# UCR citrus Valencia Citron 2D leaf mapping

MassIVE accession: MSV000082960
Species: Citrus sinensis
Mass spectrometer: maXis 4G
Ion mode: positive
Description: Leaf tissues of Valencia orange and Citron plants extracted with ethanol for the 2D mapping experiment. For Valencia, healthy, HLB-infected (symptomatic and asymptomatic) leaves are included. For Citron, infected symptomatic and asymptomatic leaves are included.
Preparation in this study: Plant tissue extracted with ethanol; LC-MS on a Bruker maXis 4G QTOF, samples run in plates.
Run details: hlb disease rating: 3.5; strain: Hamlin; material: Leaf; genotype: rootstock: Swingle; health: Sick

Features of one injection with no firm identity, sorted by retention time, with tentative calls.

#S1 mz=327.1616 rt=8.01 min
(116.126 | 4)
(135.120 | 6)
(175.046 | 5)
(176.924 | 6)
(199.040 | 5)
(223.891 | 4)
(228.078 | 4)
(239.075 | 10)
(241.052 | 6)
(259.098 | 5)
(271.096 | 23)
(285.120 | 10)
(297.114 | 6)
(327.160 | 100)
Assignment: The ion is C20H23O4+. A better scan would help confirm this.

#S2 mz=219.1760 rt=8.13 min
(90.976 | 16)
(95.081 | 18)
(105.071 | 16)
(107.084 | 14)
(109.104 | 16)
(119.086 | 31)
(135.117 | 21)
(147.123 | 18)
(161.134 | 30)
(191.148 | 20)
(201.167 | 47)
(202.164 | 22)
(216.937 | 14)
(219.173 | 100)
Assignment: Peaks explained: 135.117 C10H15+, 119.086 C9H11+. Best ion formula, uncertain: C15H23O+.

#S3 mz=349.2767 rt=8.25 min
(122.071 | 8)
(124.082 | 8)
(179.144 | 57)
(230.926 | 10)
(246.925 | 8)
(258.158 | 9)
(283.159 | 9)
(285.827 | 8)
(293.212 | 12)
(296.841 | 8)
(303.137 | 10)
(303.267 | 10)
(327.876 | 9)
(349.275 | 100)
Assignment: Best ion formula, uncertain: C22H37O3+. A better scan would help confirm this.

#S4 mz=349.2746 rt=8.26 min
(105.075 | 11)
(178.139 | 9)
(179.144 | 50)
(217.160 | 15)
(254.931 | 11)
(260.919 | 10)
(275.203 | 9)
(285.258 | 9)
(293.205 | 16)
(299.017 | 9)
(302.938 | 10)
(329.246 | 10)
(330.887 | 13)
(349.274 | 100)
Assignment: Peaks explained: 285.258 C21H33+, 275.203 C18H27O2+, 217.160 C15H21O+, 179.144 C12H19O+. Best ion formula, uncertain: C22H37O3+.

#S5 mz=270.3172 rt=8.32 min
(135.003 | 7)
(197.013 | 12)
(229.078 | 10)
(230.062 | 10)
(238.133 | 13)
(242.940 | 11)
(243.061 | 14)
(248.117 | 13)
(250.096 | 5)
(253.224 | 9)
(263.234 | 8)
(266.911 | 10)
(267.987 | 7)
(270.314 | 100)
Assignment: Best ion formula, uncertain: C18H40N+. A better scan would help confirm this.

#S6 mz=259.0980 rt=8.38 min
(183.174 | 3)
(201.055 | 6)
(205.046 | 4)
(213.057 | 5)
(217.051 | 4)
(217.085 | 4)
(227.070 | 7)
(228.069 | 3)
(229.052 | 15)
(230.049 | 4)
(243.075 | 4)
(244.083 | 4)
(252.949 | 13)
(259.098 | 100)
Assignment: Best ion formula, uncertain: C15H15O4+.

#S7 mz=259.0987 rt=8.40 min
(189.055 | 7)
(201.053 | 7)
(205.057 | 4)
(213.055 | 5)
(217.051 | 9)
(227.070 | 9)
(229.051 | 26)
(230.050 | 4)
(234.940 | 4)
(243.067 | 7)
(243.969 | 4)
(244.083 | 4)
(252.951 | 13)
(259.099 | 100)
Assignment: Neutral losses: C3H6 to 217.051.

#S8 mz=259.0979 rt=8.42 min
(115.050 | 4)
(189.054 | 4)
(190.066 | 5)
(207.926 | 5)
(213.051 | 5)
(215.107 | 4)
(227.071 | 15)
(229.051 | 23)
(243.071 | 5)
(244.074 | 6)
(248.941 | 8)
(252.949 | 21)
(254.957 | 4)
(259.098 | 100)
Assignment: Best ion formula, uncertain: C15H15O4+.
